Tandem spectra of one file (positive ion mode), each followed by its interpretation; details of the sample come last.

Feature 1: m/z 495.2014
MAIN PEAKS (> 25 %): 391.1906 [C25H27O4+ loss of C3H4O4]; 107.0495 [C7H7O+]; 187.1119 [C13H15O+]; 373.1798 [C25H25O3+ loss of C3H6O5]; 197.0599 [C13H9O2+]; 111.0444 [C6H7O2+]. OTHER PEAKS (≤ 25 %): 217.0860 [C13H13O3+]; 345.1848 [C24H25O2+ loss of C4H6O6]; 285.1487 [C18H21O3+]; 147.0804 [C10H11O+]; 215.0703 [C13H11O3+]; 133.0649 [C9H9O+]; 319.1693 [C22H23O2+ loss of C6H8O6]; 347.1640 [C23H23O3+ loss of C5H8O5]; 145.0648 [C10H9O+]; 189.1274 [C13H17O+]; 199.0751 [C13H11O2+]; 171.0803 [C12H11O+]; 185.0964 [C13H13O+]; 279.1382 [C19H19O2+]; 349.1808 [C23H25O3+ loss of C5H6O5]; 317.1538 [C22H21O2+ loss of C6H10O6].
Best ion formula, uncertain: C28H31O8+. Estimated probability 0.65. Observed at 5.8 min.

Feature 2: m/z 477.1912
MAIN PEAKS (> 25 %): 373.1799 [C25H25O3+ loss of C3H4O4]; 197.0599 [C13H9O2+]; 107.0496 [C7H7O+]. OTHER PEAKS (≤ 25 %): 345.1844 [C24H25O2+ loss of C4H4O5]; 187.1119 [C13H15O+]; 459.1796 [C28H27O6+ loss of H2O]; 147.0806 [C10H11O+]; 133.0651 [C9H9O+]; 189.1275 [C13H17O+]; 355.1699 [C25H23O2+ loss of C3H6O5]; 391.1905 [C25H27O4+ loss of C3H2O3]; 417.1709 [C26H25O5+ loss of C2H4O2]; 477.1913 [C28H29O7+ (precursor)]; 279.1379 [C19H19O2+ loss of C9H10O5]; 237.0910 [C16H13O2+]; 345.2190; 145.0646 [C10H9O+]; 331.1687; 131.0495; 171.0806; 225.0916; 267.1388.
Best ion formula, uncertain: C28H29O7+. Estimated probability 0.58. Observed at 5.8 min.

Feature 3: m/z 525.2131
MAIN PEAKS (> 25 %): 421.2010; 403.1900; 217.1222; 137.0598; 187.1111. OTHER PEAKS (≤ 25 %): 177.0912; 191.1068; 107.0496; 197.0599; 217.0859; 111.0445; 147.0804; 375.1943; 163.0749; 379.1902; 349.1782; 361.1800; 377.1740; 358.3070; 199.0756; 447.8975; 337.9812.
By mass alone: 111.0445 C6H7O2+, 107.0496 C7H7O+. Formula candidates: C29H33O9+ 0.39. Observed at 5.8 min.

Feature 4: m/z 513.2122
MAIN PEAKS (> 25 %): 107.0495 [C7H7O+]; 373.1798 [C25H25O3+ loss of C3H8O6]; 85.0290 [C4H5O2+]; 391.1899 [C25H27O4+ loss of C3H6O5]; 187.1117 [C13H15O+]; 197.0598 [C13H9O2+]. OTHER PEAKS (≤ 25 %): 171.0291 [C7H7O5+]; 319.1694 [C22H23O2+ loss of C6H10O7]; 189.0396 [C7H9O6+]; 147.0807 [C10H11O+]; 215.0705 [C13H11O3+]; 127.0392 [C6H7O3+]; 347.1636 [C23H23O3+ loss of C5H10O6]; 133.0649 [C9H9O+]; 145.0648 [C10H9O+]; 189.1275 [C13H17O+]; 173.0592 [C11H9O2+]; 349.1804 [C23H25O3+ loss of C5H8O6]; 131.0490 [C9H7O+]; 87.0082 [C3H3O3+]; 345.1827; 185.0963 [C13H13O+].
Best ion formula, uncertain: C28H33O9+. Estimated probability 0.81. Observed at 5.8 min.

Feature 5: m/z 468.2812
MAIN PEAKS (> 25 %): 157.1588 [C10H21O+]; 83.0862 [C6H11+]; 85.0290 [C4H5O2+]; 145.0497 [C6H9O4+]; 133.0496 [C5H9O4+]. OTHER PEAKS (≤ 25 %): 97.0289 [C5H5O2+]; 57.0707 [C4H9+]; 115.0392 [C5H7O3+]; 127.0393 [C6H7O3+]; 73.0291 [C3H5O2+]; 69.0705 [C5H9+]; 81.0705 [C6H9+]; 97.1016 [C7H13+]; 163.0603 [C6H11O5+]; 150.0763 [C5H12NO4+]; 139.1484 [C10H19+]; 71.0862 [C5H11+]; 57.0344 [C3H5O+]; 283.1908; 69.0343 [C4H5O+]; 235.1685 [C15H23O2+]; 265.1792.
[M+NH4]+ of C21H38O10; a weak lead is CC(C)=CCCC(C)CCOC1OC(COC2OCC(O)C(O)C2O)C(O)C(O)C1O or something close to it. Estimated probability 0.51. Observed at 5.7 min.
Candidates for C21H38O10 [M+NH4]+, with the chance of each: 0.18 CC(C)=CCCC(C)CCOC1OC(COC2OCC(O)C(O)C2O)C(O)C(O)C1O; 0.82 none of these

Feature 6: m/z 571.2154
MAIN PEAKS (> 25 %): 317.0848 [C11H18NaO9+]; 527.2233 [C27H36NaO9+ loss of CO2]; 277.1777 [C15H26NaO3+]. OTHER PEAKS (≤ 25 %): 485.2129 [C25H34NaO8+ loss of C3H2O3]; 513.4738; 69.0431; 90.9716; 58.0271.
Best ion formula, uncertain: C28H36NaO11+. This ion alone may not settle the call. Estimated probability 0.62. Observed at 5.8 min.

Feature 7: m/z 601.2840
MAIN PEAKS (> 25 %): 601.2830 [C27H46NaO13+ (precursor)]; 353.1045 [C11H22NaO11+]. OTHER PEAKS (≤ 25 %): 356.1029; 351.0896 [C11H20NaO11+]; 355.0990 [C14H20NaO9+]; 327.1519; 496.2383; 65.0884.
Ion C27H46NaO13+, likely [M+Na]+ of C27H46O13; structure open. A better scan would help confirm this. Estimated probability 0.79. Observed at 5.7 min.

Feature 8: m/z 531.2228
MAIN PEAKS (> 25 %): 107.0495 [C7H7O+]; 373.1799 [C25H25O3+ loss of C3H10O7]; 85.0290 [C4H5O2+]; 187.1119 [C13H15O+]. OTHER PEAKS (≤ 25 %): 189.0394 [C7H9O6+]; 391.1903 [C25H27O4+ loss of C3H8O6]; 307.1688 [C21H23O2+]; 349.1801 [C23H25O3+ loss of C5H10O7]; 127.0392 [C6H7O3+]; 131.0492 [C9H7O+]; 319.1690 [C22H23O2+]; 197.0599 [C13H9O2+]; 189.1277 [C13H17O+]; 147.0805 [C10H11O+]; 173.0595 [C11H9O2+]; 133.0650 [C9H9O+]; 103.0393 [C4H7O3+]; 171.0288 [C7H7O5+]; 215.0705 [C13H11O3+]; 345.1854 [C24H25O2+ loss of C4H10O8]; 347.1641 [C23H23O3+ loss of C5H12O7]; 173.0962 [C12H13O+].
Best ion formula, uncertain: C28H35O10+. Estimated probability 0.79. Observed at 5.8 min.

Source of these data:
Organism: Betula populifolia
Acquired on: Orbitrap Fusion
Sample: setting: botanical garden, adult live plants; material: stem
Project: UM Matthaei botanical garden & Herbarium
